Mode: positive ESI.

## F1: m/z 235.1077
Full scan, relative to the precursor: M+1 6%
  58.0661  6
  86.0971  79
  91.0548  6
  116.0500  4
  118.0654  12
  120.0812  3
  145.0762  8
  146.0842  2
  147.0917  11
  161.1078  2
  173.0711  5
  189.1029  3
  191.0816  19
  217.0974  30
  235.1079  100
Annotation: Ion formula probably C12H15N2O3+. This spectrum alone may not be enough to confirm it. Estimated probability 0.84. Elutes at 224 s.
Possible structures for C12H14N2O3 [M+H]+ (probability): 4-(2-hydroxyethyl)-6,7-dimethyl-1H-quinoxaline-2,3-dione, Cc1cc2[nH]c(=O)c(=O)n(CCO)c2cc1C (0.42); other (0.58)
Fragment ions: 58.0661 C3H8N+ (C9H7NO3 lost); 91.0548 C7H7+ (C5H8N2O3 lost); 116.0500 C8H6N+ (C4H9NO3 lost); 118.0654 C8H8N+ (C4H7NO3 lost); 120.0812 C8H10N+ (C4H5NO3 lost); 145.0762 C9H9N2+ (C3H6O3 lost); 147.0917 C9H11N2+ (C3H4O3 lost); 173.0711 C10H9N2O+ (C2H6O2 lost); 189.1029 C11H13N2O+ (CH2O2 lost); 191.0816 C10H11N2O2+ (C2H4O lost); 217.0974 C12H13N2O2+ (H2O lost); 235.1079 C12H15N2O3+ (precursor)

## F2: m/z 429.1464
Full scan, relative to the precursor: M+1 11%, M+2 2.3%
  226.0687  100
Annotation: Likely formula C8H13NO5 ([2M+Na]+, ion C16H26N2NaO10+). Another ion of the same compound would help confirm this. Estimated probability 0.73. Elutes at 471 s.
Fragment ions: 226.0687 C8H13NNaO5+

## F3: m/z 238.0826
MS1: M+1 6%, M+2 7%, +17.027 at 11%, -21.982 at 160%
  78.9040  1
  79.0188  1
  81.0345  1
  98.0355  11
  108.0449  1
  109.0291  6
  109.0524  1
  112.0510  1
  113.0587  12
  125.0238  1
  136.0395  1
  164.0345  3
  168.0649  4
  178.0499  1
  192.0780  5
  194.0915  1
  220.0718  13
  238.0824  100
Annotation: Ion formula probably C10H12N3O4+. Estimated probability 0.56. Elutes at 509 s.
Fragment ions: 79.0188 C5H3O+ (C5H9N3O3 lost); 81.0345 C5H5O+ (C5H7N3O3 lost); 98.0355 C3H4N3O+ (C7H8O3 lost); 108.0449 C6H6NO+ (C4H6N2O3 lost); 109.0291 C6H5O2+ (C4H7N3O2 lost); 112.0510 C4H6N3O+ (C6H6O3 lost); 125.0238 C6H5O3+ (C4H7N3O lost); 136.0395 C7H6NO2+ (C3H6N2O2 lost); 164.0345 C8H6NO3+ (C2H6N2O lost); 168.0649 C8H10NO3+ (C2H2N2O lost); 178.0499 C9H8NO3+ (CH4N2O lost); 192.0780 C9H10N3O2+ (CH2O2 lost); 220.0718 C10H10N3O3+ (H2O lost); 238.0824 C10H12N3O4+ (precursor)

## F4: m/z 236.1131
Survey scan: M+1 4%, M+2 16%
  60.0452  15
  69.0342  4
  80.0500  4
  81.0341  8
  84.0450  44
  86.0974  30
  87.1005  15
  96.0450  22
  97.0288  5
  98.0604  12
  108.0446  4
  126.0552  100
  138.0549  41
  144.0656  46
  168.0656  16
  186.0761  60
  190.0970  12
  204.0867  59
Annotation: Likely Methyl 2-acetamido-2-deoxy-glucopyranoside, COC1OC(CO)C(O)C(O)C1NC(C)=O or a close isomer (C9H17NO6, [M+H]+). Likely class: Organooxygen compounds. Estimated probability 0.83. Elutes at 349 s.
Possible structures for C9H17NO6 [M+H]+ (probability): Methyl 2-acetamido-2-deoxy-glucopyranoside, COC1OC(CO)C(O)C(O)C1NC(C)=O (0.25); COC1OC(CO)C(O)C(NC(C)=O)C1O (0.04); COC1OC(C(O)CO)C(O)C1NC(C)=O (0.03); other (0.68)
Fragment ions: 60.0452 C2H6NO+ (C7H12O5 lost); 81.0341 C5H5O+ (C4H13NO5 lost); 84.0450 C4H6NO+ (C5H12O5 lost); 86.0974 C5H12N+ (C4H6O6 lost); 96.0450 C5H6NO+ (C4H12O5 lost); 97.0288 C5H5O2+ (C4H13NO4 lost); 98.0604 C5H8NO+ (C4H10O5 lost); 126.0552 C6H8NO2+ (C3H10O4 lost); 138.0549 C7H8NO2+ (C2H10O4 lost); 144.0656 C6H10NO3+ (C3H8O3 lost); 168.0656 C8H10NO3+ (CH8O3 lost); 186.0761 C8H12NO4+ (CH6O2 lost); 204.0867 C8H14NO5+ (CH4O lost)

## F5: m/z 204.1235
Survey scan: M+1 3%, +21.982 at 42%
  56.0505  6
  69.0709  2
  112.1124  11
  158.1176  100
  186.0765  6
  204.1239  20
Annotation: Ion formula C9H18NO4+; adduct and structure open. Likely class: Carboxylic acids and derivatives. This scan alone may not settle the call. Estimated probability 0.98. Elutes at 384 s.
Fragment ions: 56.0505 C3H6N+ (C6H12O4 lost); 112.1124 C7H14N+ (C2H4O4 lost); 158.1176 C8H16NO2+ (CH2O2 lost); 204.1239 C9H18NO4+ (precursor)

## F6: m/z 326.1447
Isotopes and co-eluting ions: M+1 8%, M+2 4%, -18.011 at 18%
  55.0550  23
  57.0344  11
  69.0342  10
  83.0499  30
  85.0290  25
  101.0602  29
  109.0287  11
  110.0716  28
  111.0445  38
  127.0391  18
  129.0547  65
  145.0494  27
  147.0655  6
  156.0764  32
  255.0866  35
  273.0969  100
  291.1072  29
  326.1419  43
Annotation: Ion formula probably C12H24NO9+. Estimated probability 0.84. Elutes at 408 s.
Possible structures for C12H20O9 [M+NH4]+ (probability): OCC1OC(OC2C(O)C=COC2CO)C(O)C(O)C1O (0.21); other (0.79)
Fragment ions: 55.0550 C4H7+; 57.0344 C3H5O+; 69.0342 C4H5O+; 83.0499 C5H7O+; 85.0290 C4H5O2+; 101.0602 C5H9O2+; 109.0287 C6H5O2+; 111.0445 C6H7O2+; 127.0391 C6H7O3+ (C6H17NO6 lost); 129.0547 C6H9O3+ (C6H15NO6 lost); 145.0494 C6H9O4+ (C6H15NO5 lost); 147.0655 C6H11O4+ (C6H13NO5 lost); 255.0866 C12H15O6+ (H9NO3 lost); 273.0969 C12H17O7+ (2 H2O + NH3 lost); 291.1072 C12H19O8+ (H2O + NH3 lost); 326.1419 C12H24NO9+ (precursor)

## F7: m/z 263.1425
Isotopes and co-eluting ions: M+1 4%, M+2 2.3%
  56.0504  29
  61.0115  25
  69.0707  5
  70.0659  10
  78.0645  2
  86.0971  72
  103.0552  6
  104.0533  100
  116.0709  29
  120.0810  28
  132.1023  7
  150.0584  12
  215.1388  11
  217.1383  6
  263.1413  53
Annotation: Likely formula C11H22N2O3S ([M+H]+, ion C11H23N2O3S+). Estimated probability 0.96. Elutes at 214 s.
Possible structures for C11H22N2O3S [M+H]+ (probability): methionylisoleucine, CCC(C)C(NC(=O)C(N)CCSC)C(=O)O (0.30); Met-Leu, CSCCC(N)C(=O)NC(CC(C)C)C(=O)O (0.17); other (0.53)
Fragment ions: 56.0504 C3H6N+; 61.0115 C2H5S+; 69.0707 C5H9+ (C6H14N2O3S lost); 70.0659 C4H8N+ (C7H15NO3S lost); 86.0971 C5H12N+ (C6H11NO3S lost); 103.0552 C8H7+ (C3H16N2O3S lost); 104.0533 C4H10NS+ (C7H13NO3 lost); 116.0709 C5H10NO2+ (C6H13NOS lost); 120.0810 C8H10N+ (C3H13NO3S lost); 132.1023 C6H14NO2+ (C5H9NOS lost); 150.0584 C5H12NO2S+ (C6H11NO lost); 215.1388 C10H19N2O3+ (CH4S lost); 217.1383 C10H21N2OS+ (CH2O2 lost); 263.1413 C11H23N2O3S+ (precursor)

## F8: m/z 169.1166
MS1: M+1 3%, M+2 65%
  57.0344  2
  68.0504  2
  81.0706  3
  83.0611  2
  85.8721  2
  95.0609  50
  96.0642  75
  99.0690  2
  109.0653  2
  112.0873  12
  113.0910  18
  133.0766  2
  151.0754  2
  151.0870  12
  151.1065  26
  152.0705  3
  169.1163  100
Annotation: Ion formula C8H14N3O+; adduct and structure open. What was isolated is the M+1 isotope of that ion. Elutes at 251 s.

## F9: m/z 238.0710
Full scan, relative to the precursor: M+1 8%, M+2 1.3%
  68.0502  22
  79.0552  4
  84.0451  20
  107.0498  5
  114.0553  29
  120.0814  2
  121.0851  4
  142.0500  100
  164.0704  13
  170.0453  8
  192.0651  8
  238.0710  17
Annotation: [M+H]+ of C11H11NO5; best candidate, uncertain: O=C(CN1C(=O)CCC1C(=O)O)c1ccco1. Estimated probability 0.69. Elutes at 224 s.
Possible structures for C11H11NO5 [M+H]+ (probability): O=C(CN1C(=O)CCC1C(=O)O)c1ccco1 (0.69); other (0.31)
Fragment ions: 68.0502 C4H6N+ (C7H6O5 lost); 79.0552 C6H7+ (C5H5NO5 lost); 84.0451 C4H6NO+ (C7H6O4 lost); 107.0498 C7H7O+ (C4H5NO4 lost); 114.0553 C5H8NO2+ (C6H4O3 lost); 142.0500 C6H8NO3+ (C5H4O2 lost); 164.0704 C9H10NO2+ (C2H2O3 lost); 170.0453 C7H8NO4+ (C4H4O lost); 192.0651 C10H10NO3+ (CH2O2 lost); 238.0710 C11H12NO5+ (precursor)

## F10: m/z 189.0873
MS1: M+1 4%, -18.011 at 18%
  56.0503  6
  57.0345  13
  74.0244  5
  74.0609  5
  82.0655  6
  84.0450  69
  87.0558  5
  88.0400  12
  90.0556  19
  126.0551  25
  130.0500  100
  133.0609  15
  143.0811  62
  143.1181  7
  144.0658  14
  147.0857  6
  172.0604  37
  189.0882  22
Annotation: Likely formula C7H12N2O4 ([M+H]+, ion C7H13N2O4+). Estimated probability 0.82. Elutes at 448 s.
Possible structures for C7H12N2O4 [M+H]+ (probability): Aceglutamide, CC(=O)NC(CCC(N)=O)C(=O)O (0.09); 4-amino-4-oxo-2-(propanoylamino)butanoic acid, CCC(=O)NC(CC(N)=O)C(=O)O (in silico) (0.07); other (0.84)
Fragment ions: 56.0503 C3H6N+ (C4H7NO4 lost); 57.0345 C3H5O+ (C4H8N2O3 lost); 74.0244 C2H4NO2+ (C5H9NO2 lost); 74.0609 C3H8NO+ (C4H5NO3 lost); 82.0655 C5H8N+ (C2H5NO4 lost); 84.0450 C4H6NO+ (C3H7NO3 lost); 87.0558 C3H7N2O+ (C4H6O3 lost); 88.0400 C3H6NO2+ (C4H7NO2 lost); 90.0556 C3H8NO2+ (C4H5NO2 lost); 126.0551 C6H8NO2+ (CH5NO2 lost); 130.0500 C5H8NO3+ (C2H5NO lost); 133.0609 C4H9N2O3+ (C3H4O lost); 143.0811 C6H11N2O2+ (CH2O2 lost); 144.0658 C6H10NO3+ (CH3NO lost); 172.0604 C7H10NO4+ (NH3 lost); 189.0882 C7H13N2O4+ (precursor)

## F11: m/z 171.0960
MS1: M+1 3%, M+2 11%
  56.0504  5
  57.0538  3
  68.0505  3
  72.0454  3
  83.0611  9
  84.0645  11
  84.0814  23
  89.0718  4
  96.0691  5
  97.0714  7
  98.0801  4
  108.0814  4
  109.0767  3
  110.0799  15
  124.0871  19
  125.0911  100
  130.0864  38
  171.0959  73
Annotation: Ion formula C7H12N3O2+; adduct and structure open. What was isolated is the M+1 isotope of that ion. Elutes at 536 s.

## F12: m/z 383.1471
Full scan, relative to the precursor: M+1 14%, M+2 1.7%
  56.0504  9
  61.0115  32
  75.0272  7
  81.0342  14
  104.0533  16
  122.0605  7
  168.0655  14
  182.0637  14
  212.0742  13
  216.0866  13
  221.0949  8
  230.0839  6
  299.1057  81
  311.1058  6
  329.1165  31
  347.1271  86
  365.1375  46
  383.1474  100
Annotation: Ion formula probably C14H27N2O8S+. Estimated probability 0.64. Elutes at 383 s.
Possible structures for C14H26N2O8S [M+H]+ (probability): CSCCC(NCC(=O)C(O)C(O)C(O)CO)C(=O)NC(C)C(=O)O (in silico) (0.11); other (0.89)
Fragment ions: 56.0504 C3H6N+; 61.0115 C2H5S+; 75.0272 C3H7S+; 81.0342 C5H5O+; 104.0533 C4H10NS+; 122.0605 C7H8NO+; 168.0655 C8H10NO3+; 182.0637 C9H12NOS+; 216.0866 C9H14NO5+ (C5H13NO3S lost); 221.0949 C8H17N2O3S+ (C6H10O5 lost); 230.0839 C10H16NO3S+ (C4H11NO5 lost); 299.1057 C13H19N2O4S+ (CH8O4 lost); 311.1058 C14H19N2O4S+ (H8O4 lost); 329.1165 C14H21N2O5S+ (3 H2O lost); 347.1271 C14H23N2O6S+ (2 H2O lost); 365.1375 C14H25N2O7S+ (H2O lost); 383.1474 C14H27N2O8S+ (precursor)

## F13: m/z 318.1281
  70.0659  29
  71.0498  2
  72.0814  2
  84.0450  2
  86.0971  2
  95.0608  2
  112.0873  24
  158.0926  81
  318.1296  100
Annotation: Formula candidates: C12H20N3O7+ 0.20. By mass alone: 158.0926 C6H12N3O2+, 70.0659 C4H8N+. The spectrum may be mixed. Elutes at 574 s.

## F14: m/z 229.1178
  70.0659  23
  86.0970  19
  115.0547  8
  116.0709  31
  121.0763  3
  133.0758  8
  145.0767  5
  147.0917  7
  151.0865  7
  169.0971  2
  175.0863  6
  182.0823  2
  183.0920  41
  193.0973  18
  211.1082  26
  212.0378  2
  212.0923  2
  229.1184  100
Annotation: Ion formula probably C10H17N2O4+. Estimated probability 0.54. The spectrum may be mixed. Elutes at 368 s.
Fragment ions: 70.0659 C4H8N+ (C6H9NO4 lost); 86.0970 C5H12N+ (C5H5NO4 lost); 115.0547 C9H7+ (CH10N2O4 lost); 116.0709 C5H10NO2+ (C5H7NO2 lost); 121.0763 C7H9N2+ (C3H8O4 lost); 133.0758 C8H9N2+ (C2H8O4 lost); 145.0767 C9H9N2+ (CH8O4 lost); 147.0917 C9H11N2+ (CH6O4 lost); 151.0865 C8H11N2O+ (C2H6O3 lost); 169.0971 C8H13N2O2+ (C2H4O2 lost); 175.0863 C10H11N2O+ (3 H2O lost); 182.0823 C9H12NO3+ (CH5NO lost); 193.0973 C10H13N2O2+ (2 H2O lost); 211.1082 C10H15N2O3+ (H2O lost); 212.0923 C10H14NO4+ (NH3 lost); 229.1184 C10H17N2O4+ (precursor)

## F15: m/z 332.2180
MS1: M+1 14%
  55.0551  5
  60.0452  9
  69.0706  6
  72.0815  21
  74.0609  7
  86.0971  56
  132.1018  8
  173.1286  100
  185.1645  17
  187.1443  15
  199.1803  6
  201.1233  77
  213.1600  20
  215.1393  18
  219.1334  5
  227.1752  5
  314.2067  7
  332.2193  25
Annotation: Likely formula C15H29N3O5 ([M+H]+, ion C15H30N3O5+). Estimated probability 0.96. Elutes at 215 s.
Possible structures for C15H29N3O5 [M+H]+ (probability): Thr-Val-Leu, CC(C)CC(NC(=O)C(NC(=O)C(N)C(C)O)C(C)C)C(=O)O (0.20); Thr-Val-Ile, CCC(C)C(NC(=O)C(NC(=O)C(N)C(C)O)C(C)C)C(=O)O (0.14); other (0.66)
Fragment ions: 55.0551 C4H7+; 60.0452 C2H6NO+; 69.0706 C5H9+; 72.0815 C4H10N+; 74.0609 C3H8NO+; 86.0971 C5H12N+; 132.1018 C6H14NO2+; 173.1286 C8H17N2O2+ (C7H13NO3 lost); 185.1645 C10H21N2O+ (C5H9NO4 lost); 187.1443 C9H19N2O2+ (C6H11NO3 lost); 199.1803 C11H23N2O+ (C4H7NO4 lost); 201.1233 C9H17N2O3+ (C6H13NO2 lost); 213.1600 C11H21N2O2+ (C4H9NO3 lost); 215.1393 C10H19N2O3+ (C5H11NO2 lost); 219.1334 C9H19N2O4+ (C6H11NO lost); 227.1752 C12H23N2O2+ (C3H7NO3 lost); 314.2067 C15H28N3O4+ (H2O lost); 332.2193 C15H30N3O5+ (precursor)

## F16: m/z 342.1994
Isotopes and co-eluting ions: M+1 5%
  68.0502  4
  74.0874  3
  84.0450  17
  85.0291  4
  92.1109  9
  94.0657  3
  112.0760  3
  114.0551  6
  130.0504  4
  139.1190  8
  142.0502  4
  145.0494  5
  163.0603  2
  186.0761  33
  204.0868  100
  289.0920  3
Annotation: By mass alone: 114.0551 C5H8NO2+, 84.0450 C4H6NO+. Elutes at 481 s.

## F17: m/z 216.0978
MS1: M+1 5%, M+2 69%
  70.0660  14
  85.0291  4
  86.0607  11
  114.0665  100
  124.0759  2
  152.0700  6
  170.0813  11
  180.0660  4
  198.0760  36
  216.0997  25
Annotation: By mass alone: 114.0665 C4H8N3O+, 86.0607 C4H8NO+, 70.0660 C4H8N+. Elutes at 626 s.

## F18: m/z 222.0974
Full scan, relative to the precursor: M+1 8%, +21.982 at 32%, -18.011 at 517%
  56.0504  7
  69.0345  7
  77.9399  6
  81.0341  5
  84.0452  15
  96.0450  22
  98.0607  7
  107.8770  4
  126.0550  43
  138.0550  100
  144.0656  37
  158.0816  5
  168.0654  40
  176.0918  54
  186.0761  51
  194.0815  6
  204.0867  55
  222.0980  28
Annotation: Likely N-acetylglucosamine, CC(=O)NC1C(O)OC(CO)C(O)C1O or a close isomer (C8H15NO6, [M+H]+). Estimated probability 0.73. Elutes at 590 s.
Fragment ions: 56.0504 C3H6N+ (C5H10O6 lost); 69.0345 C4H5O+ (C4H11NO5 lost); 81.0341 C5H5O+ (C3H11NO5 lost); 84.0452 C4H6NO+ (C4H10O5 lost); 96.0450 C5H6NO+ (C3H10O5 lost); 98.0607 C5H8NO+ (C3H8O5 lost); 126.0550 C6H8NO2+ (C2H8O4 lost); 138.0550 C7H8NO2+ (CH8O4 lost); 144.0656 C6H10NO3+ (C2H6O3 lost); 158.0816 C7H12NO3+ (CH2O2 + H2O lost); 168.0654 C8H10NO3+ (3 H2O lost); 176.0918 C7H14NO4+ (CH2O2 lost); 186.0761 C8H12NO4+ (2 H2O lost); 204.0867 C8H14NO5+ (H2O lost); 222.0980 C8H16NO6+ (precursor)

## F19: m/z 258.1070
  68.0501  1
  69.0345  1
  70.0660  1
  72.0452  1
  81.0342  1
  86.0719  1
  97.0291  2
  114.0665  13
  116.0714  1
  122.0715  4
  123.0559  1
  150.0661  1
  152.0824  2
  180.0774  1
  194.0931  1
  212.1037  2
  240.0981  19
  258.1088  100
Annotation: Ion formula probably C10H16N3O5+. Estimated probability 0.61. The spectrum may be mixed. Elutes at 406 s.
Fragment ions: 70.0660 C4H8N+ (C6H8N2O5 lost); 97.0291 C5H5O2+ (C5H11N3O3 lost); 114.0665 C4H8N3O+ (C6H8O4 lost); 122.0715 C6H8N3+ (C4H8O5 lost); 152.0824 C7H10N3O+ (C3H6O4 lost); 180.0774 C8H10N3O2+ (C2H6O3 lost); 194.0931 C9H12N3O2+ (CH2O2 + H2O lost); 212.1037 C9H14N3O3+ (CH2O2 lost); 240.0981 C10H14N3O4+ (H2O lost); 258.1088 C10H16N3O5+ (precursor)

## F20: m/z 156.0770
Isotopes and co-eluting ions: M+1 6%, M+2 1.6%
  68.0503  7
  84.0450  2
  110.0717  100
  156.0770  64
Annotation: Likely formula C6H9N3O2 ([M+H]+, ion C6H10N3O2+). Estimated probability 0.90. Elutes at 559 s.
Possible structures for C6H9N3O2 [M+H]+ (probability): histidine, NC(Cc1c[nH]cn1)C(=O)O (0.07); Cc1ncc(N)n1CC(=O)O (in silico) (0.06); 3-(1-Pyrazolyl)-alanine, NC(Cn1cccn1)C(=O)O (0.05); other (0.82)
Fragment ions: 68.0503 C4H6N+ (C2H4N2O2 lost); 110.0717 C5H8N3+ (CH2O2 lost); 156.0770 C6H10N3O2+ (precursor)

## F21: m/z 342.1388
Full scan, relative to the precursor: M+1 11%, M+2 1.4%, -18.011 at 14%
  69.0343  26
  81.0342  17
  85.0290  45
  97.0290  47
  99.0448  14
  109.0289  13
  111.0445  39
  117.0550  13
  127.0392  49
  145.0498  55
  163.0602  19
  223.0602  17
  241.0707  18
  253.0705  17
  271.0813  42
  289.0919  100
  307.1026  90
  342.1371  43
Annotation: Likely formula C12H20O10 ([M+NH4]+, ion C12H24NO10+). Estimated probability 0.87. Elutes at 562 s.
Fragment ions: 69.0343 C4H5O+; 81.0342 C5H5O+; 85.0290 C4H5O2+; 97.0290 C5H5O2+; 99.0448 C5H7O2+; 109.0289 C6H5O2+; 111.0445 C6H7O2+; 117.0550 C5H9O3+; 127.0392 C6H7O3+; 145.0498 C6H9O4+ (C6H15NO6 lost); 163.0602 C6H11O5+ (C6H13NO5 lost); 223.0602 C11H11O5+ (CH13NO5 lost); 241.0707 C11H13O6+ (CH11NO4 lost); 253.0705 C12H13O6+ (H11NO4 lost); 271.0813 C12H15O7+ (H9NO3 lost); 289.0919 C12H17O8+ (2 H2O + NH3 lost); 307.1026 C12H19O9+ (H2O + NH3 lost); 342.1371 C12H24NO10+ (precursor)

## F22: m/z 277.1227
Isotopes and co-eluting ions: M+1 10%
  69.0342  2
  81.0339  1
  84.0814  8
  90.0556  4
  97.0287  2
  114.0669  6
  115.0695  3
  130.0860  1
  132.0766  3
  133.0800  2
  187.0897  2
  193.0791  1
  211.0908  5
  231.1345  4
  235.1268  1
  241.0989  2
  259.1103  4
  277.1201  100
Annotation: Ion formula probably C10H18N3O6+. What was isolated is the M+1 isotope of that ion. Estimated probability 0.75. Elutes at 644 s.

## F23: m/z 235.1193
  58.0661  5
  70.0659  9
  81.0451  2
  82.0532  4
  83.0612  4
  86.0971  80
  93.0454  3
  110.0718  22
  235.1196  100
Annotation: [M+H]+ of C11H14N4O2; best candidate, uncertain: Cyclo(his-pro), O=C1C(Cc2cnc[nH]2)N=C(O)C2CCCN12. Estimated probability 0.55. The spectrum may be mixed. Elutes at 287 s.
Possible structures for C11H14N4O2 [M+H]+ (probability): Cyclo(his-pro), O=C1C(Cc2cnc[nH]2)N=C(O)C2CCCN12 (0.55); O=C1NC(Cc2ncc[nH]2)C(=O)N2CCCC12 (0.04); other (0.41)
Fragment ions: 58.0661 C3H8N+ (C8H7N3O2 lost); 70.0659 C4H8N+ (C7H7N3O2 lost); 83.0612 C4H7N2+ (C7H8N2O2 lost); 86.0971 C5H12N+ (C6H3N3O2 lost); 93.0454 C5H5N2+ (C6H10N2O2 lost); 110.0718 C5H8N3+ (C6H7NO2 lost); 235.1196 C11H15N4O2+ (precursor)

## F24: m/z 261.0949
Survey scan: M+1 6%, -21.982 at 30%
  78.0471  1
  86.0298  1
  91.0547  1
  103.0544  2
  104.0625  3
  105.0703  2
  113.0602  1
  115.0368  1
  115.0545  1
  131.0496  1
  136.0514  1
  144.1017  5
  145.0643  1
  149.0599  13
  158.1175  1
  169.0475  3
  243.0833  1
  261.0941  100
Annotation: Ion formula C9H18NaO7+; adduct and structure open. Another ion of the same compound would help confirm this. Elutes at 447 s.

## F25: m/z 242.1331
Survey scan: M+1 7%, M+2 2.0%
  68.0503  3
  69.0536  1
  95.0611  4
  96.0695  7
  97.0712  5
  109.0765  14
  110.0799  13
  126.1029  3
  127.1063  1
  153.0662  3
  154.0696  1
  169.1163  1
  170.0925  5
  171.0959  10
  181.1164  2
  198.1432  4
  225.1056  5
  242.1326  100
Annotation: Ion formula C10H17N4O3+; adduct and structure open. What was isolated is the M+1 isotope of that ion. Elutes at 638 s.

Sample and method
Sample origin: Homo sapiens
MS platform: Thermo Q Exactive HF hybrid Orbitrap
Material: feces
Clinical group: not peanut allergic (tolerant)
Sample metadata: allergic infant: Tolerant 8 yrs; chromatography: HILIC; SeQuant ZIC-pHILIC (150 x 2.1 mm,5um)
Title: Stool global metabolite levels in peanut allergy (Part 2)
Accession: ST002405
